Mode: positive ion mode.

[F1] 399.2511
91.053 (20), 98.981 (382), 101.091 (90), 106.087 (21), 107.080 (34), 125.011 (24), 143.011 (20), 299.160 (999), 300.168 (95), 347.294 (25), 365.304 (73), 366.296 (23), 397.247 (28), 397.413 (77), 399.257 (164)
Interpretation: Likely Tri(butoxyethyl)phosphate, CCCCOCCOP(=O)(OCCOCCCC)OCCOCCCC or a close isomer (C18H39O7P, [M+H]+). Class: Organic phosphoric acids and derivatives. Confidence 0.90. Retention time: 1456 s.
Peak assignments: 299.160: C12H28O6P+ (loss of C6H12O)
Ranked candidates for C18H39O7P [M+H]+: Tri(butoxyethyl)phosphate, CCCCOCCOP(=O)(OCCOCCCC)OCCOCCCC (0.50) | tris[1-(2-methylpropoxy)ethyl] phosphate, CC(C)COC(C)OP(=O)(OC(C)OCC(C)C)OC(C)OCC(C)C (0.14) | other (0.36)

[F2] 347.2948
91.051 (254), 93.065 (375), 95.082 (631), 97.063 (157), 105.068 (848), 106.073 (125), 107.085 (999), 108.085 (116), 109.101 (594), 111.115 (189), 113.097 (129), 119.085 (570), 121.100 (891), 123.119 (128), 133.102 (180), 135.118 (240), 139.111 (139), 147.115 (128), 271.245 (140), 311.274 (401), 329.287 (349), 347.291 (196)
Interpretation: Candidate ion formulas, none certain: C23H39O2+ (score 0.90, explains 64%). Assuming C23H39O2+: fragment formulas: 311.274 C23H35+, 147.115 C11H15+, 139.111 C9H15O+, 133.102 C10H13+, 121.100 C9H13+, 119.085 C9H11+, 113.097 C7H13O+, 111.115 C8H15+, 109.101 C8H13+, 107.085 C8H11+, 105.068 C8H9+, 97.063 C6H9O+. Mass differences fit 2 H2O to 311.274. Retention time: 1468 s.

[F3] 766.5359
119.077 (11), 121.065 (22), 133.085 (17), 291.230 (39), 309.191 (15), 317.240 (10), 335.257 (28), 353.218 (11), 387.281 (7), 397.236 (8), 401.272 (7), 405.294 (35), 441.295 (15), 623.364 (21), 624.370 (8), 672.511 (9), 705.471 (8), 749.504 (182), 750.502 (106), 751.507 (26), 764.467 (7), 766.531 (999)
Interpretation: Tentative composition C39H76NO13+. Confidence 0.82. Retention time: 1501 s.
Peak assignments: 766.531: precursor | 750.502: C38H72NO13+ (loss of CH4) | 749.504: C39H73O13+ (loss of NH3) | 705.471: C37H69O12+ (loss of C2H7NO) | 623.364: C30H55O13+ (loss of C9H21N) | 405.294: C25H41O4+ | 397.236: C25H33O4+ | 335.257: C21H35O3+ | 309.191: C14H29O7+ | 291.230: C19H31O2+ | 133.085: C6H13O3+ | 121.065: C8H9O+

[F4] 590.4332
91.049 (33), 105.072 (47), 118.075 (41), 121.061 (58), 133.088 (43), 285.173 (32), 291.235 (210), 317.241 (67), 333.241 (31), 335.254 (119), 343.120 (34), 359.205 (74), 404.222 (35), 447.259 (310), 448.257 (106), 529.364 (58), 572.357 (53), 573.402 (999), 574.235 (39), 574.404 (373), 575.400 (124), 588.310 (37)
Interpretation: Tentative composition C31H60NO9+. Confidence 0.57. Retention time: 1509 s.
Peak assignments: 573.402: C31H57O9+ (loss of NH3) | 448.257: C21H38NO9+ (loss of C10H22) | 447.259: C22H39O9+ (loss of C9H21N) | 359.205: C18H31O7+
Ranked candidates for C31H56O9 [M+NH4]+: CCCCCCCCCc1ccc(OCCOCCOCCOCCOCCOCCOCCOCCO)cc1 (0.13) | CCCCCCC(C)(C)c1ccc(OCCOCCOCCOCCOCCOCCOCCOCCO)cc1 (0.07) | other (0.80)

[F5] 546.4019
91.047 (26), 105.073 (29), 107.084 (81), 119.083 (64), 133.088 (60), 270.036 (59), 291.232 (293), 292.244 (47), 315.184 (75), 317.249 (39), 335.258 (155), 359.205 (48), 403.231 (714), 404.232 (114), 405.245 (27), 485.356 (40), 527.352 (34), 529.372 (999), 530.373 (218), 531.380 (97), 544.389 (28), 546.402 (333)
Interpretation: Likely formula C29H52O8 ([M+NH4]+, ion C29H56NO8+). Confidence 0.86. Retention time: 1517 s.
Peak assignments: 546.402: precursor | 529.372: C29H53O8+ (loss of NH3) | 403.231: C20H35O8+ (loss of C9H21N) | 359.205: C18H31O7+ (loss of C11H25NO) | 292.244: C15H34NO4+ | 291.232: C19H31O2+ | 119.083: C9H11+ | 107.084: C8H11+
Ranked candidates for C29H52O8 [M+NH4]+: CCCCCCC(C)(C)c1ccc(OCCOCCOCCOCCOCCOCCOCCO)cc1 (0.08) | CCCCCCCCCc1ccc(OCCOCCOCCOCCOCCOCCOCCO)cc1 (0.05) | other (0.87)

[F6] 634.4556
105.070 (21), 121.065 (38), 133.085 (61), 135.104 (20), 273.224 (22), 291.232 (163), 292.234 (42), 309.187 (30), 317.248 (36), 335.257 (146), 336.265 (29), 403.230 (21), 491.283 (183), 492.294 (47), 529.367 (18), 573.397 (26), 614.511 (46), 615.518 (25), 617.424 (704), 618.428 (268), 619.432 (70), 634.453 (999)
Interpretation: Tentatively Nonoxynol-9, CCCCCCCCCc1ccc(OCCOCCOCCOCCOCCOCCOCCOCCOCCO)cc1 (C33H60O10, [M+NH4]+). Confidence 0.52. Retention time: 1522 s.
Peak assignments: 634.453: precursor | 617.424: C33H61O10+ (loss of NH3) | 491.283: C24H43O10+ (loss of C9H21N) | 336.265: C24H34N+ | 335.257: C21H35O3+ | 317.248: C21H33O2+ | 309.187: C14H29O7+ | 291.232: C19H31O2+ | 133.085: C6H13O3+ | 121.065: C8H9O+
Ranked candidates for C33H60O10 [M+NH4]+: Nonoxynol-9, CCCCCCCCCc1ccc(OCCOCCOCCOCCOCCOCCOCCOCCOCCO)cc1 (0.52) | CCC(C)CCC(CC)c1ccc(OCCOCCOCCOCCOCCOCCOCCOCCOCCO)cc1 (0.08) | CCC(C)CC(C)(CC)c1ccc(OCCOCCOCCOCCOCCOCCOCCOCCOCCO)cc1 (0.07) | CCCCCCC(C)(C)c1ccc(OCCOCCOCCOCCOCCOCCOCCOCCOCCO)cc1 (0.03) | other (0.30)

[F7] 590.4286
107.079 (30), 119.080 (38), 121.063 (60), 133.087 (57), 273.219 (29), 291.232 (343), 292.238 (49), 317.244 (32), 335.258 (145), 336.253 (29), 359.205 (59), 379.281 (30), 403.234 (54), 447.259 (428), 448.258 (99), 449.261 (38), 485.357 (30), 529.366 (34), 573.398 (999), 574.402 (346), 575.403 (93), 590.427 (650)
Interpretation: Tentative composition C31H60NO9+. Confidence 0.57. Retention time: 1528 s.
Peak assignments: 590.427: precursor | 573.398: C31H57O9+ (loss of NH3) | 447.259: C22H39O9+ (loss of C9H21N) | 403.234: C20H35O8+ (loss of C11H25NO) | 359.205: C18H31O7+ | 291.232: C19H31O2+ | 121.063: C8H9O+
Ranked candidates for C31H56O9 [M+NH4]+: CCCCCCCCCc1ccc(OCCOCCOCCOCCOCCOCCOCCOCCO)cc1 (0.13) | CCCCCCC(C)(C)c1ccc(OCCOCCOCCOCCOCCOCCOCCOCCO)cc1 (0.07) | other (0.80)

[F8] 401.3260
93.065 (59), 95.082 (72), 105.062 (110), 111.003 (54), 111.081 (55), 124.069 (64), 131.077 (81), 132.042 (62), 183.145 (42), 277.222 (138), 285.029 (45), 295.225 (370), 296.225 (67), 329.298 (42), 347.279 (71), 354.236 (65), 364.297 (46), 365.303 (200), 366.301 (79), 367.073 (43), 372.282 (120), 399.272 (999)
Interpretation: Mass differences fit 2 H2O to 365.303. Small ions: 111.081 C7H11O+. Retention time: 1532 s.

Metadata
Sample origin: Streptomyces
Mass spectrometer: micrOTOF-Q II
Preparation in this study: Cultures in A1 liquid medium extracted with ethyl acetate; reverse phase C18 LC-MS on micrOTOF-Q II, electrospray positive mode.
Study design: Marine bacteria isolates were grown in A1 liquid medium and extracted with ethyl acetate for molecular networking. Isolates are annotated with insecticidal and cytotoxic activity and origin.
Material: bacterial culture extract
Medium: A1 liquid medium
Extract: ethyl acetate
Method: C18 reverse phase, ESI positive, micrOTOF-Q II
Setting: deep sea
Insecticidal activity class: C
Title: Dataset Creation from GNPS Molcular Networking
